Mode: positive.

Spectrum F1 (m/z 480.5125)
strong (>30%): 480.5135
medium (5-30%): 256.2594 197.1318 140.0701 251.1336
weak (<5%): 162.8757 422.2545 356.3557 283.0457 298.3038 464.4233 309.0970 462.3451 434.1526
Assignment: Ion formula probably C32H66NO+. This scan alone may not settle the call. RT = 8.9 min

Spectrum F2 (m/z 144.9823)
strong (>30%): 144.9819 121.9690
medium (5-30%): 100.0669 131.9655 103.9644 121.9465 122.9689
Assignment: Ion formula probably C5H2N2NaS+. This scan alone may not settle the call. Some main peaks are unassigned, so the spectrum may be mixed. RT = 9.1 min

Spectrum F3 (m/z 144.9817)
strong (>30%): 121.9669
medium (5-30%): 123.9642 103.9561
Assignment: Likely inorganic or metal-containing ion. RT = 9.1 min

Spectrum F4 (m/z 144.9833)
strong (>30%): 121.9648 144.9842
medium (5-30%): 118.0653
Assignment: Ion formula probably C5H2N2NaS+. Some main peaks are unassigned, so the spectrum may be mixed. RT = 9.2 min

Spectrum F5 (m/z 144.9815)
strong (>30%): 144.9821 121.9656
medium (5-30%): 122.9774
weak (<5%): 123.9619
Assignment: Likely inorganic or metal-containing ion. RT = 9.3 min

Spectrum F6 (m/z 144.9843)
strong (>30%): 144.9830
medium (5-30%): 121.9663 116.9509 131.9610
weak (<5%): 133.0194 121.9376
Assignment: Ion formula probably C5H2N2NaS+. This scan alone may not settle the call. RT = 9.6 min

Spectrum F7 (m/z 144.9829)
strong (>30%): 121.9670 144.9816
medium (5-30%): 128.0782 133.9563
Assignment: Ion formula probably C5H2N2NaS+. Some main peaks are unassigned, so the spectrum may be mixed. RT = 9.6 min

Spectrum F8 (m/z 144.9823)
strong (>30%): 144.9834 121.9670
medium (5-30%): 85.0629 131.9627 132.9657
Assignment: Composition C5H2N2NaS+; not identified further. This scan alone may not settle the call. RT = 9.6 min

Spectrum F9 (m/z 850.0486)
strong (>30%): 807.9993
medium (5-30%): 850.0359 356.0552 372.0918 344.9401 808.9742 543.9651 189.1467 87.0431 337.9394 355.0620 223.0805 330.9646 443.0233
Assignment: Precursor loses C3H6 to 807.9993. Low-mass fragments fit 87.0431 C4H7O2+. RT = 9.8 min

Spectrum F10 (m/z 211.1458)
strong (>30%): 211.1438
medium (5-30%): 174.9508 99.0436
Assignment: Ion formula probably C11H19N2O2+. This scan alone may not settle the call. RT = 9.8 min

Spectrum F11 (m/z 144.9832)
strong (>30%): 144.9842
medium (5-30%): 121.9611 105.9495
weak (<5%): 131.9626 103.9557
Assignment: Ion formula probably C5H2N2NaS+. This scan alone may not settle the call. RT = 9.8 min

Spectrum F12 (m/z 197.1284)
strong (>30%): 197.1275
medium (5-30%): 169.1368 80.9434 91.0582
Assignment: Ion formula probably C10H17N2O2+. This scan alone may not settle the call. RT = 9.9 min

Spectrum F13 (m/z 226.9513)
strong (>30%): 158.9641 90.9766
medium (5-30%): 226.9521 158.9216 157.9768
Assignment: Likely inorganic or metal-containing ion. RT = 9.9 min

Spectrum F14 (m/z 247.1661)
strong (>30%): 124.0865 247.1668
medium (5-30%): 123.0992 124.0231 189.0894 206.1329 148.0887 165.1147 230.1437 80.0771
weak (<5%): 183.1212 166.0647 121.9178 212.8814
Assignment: Ion formula probably C12H19N6+. This scan alone may not settle the call. RT = 10.0 min.
Assigned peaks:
247.1668: C12H19N6+ (precursor)
189.0894: C8H9N6+ (loss of C4H10)
165.1147: C8H13N4+ (loss of C4H6N2)
124.0865: C6H10N3+

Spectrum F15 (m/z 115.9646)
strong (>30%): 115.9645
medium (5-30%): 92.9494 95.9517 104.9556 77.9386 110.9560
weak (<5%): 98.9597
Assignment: Likely inorganic or metal-containing ion. RT = 10.0 min

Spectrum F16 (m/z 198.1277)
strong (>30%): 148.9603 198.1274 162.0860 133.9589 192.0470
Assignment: Ion formula probably C14H16N+. This scan alone may not settle the call. RT = 10.0 min

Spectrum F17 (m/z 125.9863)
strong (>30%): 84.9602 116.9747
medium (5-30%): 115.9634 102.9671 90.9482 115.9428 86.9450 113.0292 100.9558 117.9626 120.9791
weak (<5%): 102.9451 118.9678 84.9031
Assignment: Likely inorganic or metal-containing ion. RT = 10.0 min

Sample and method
Sample origin: Staphylococcus epidermidis
MS platform: maXis
Sample: material: bacterial culture supernatant extract; medium: Tryptic Soy Broth; setting: healthy human skin isolate; extract: methanol
Project: Staphylococcus healthy skin isolates
Repository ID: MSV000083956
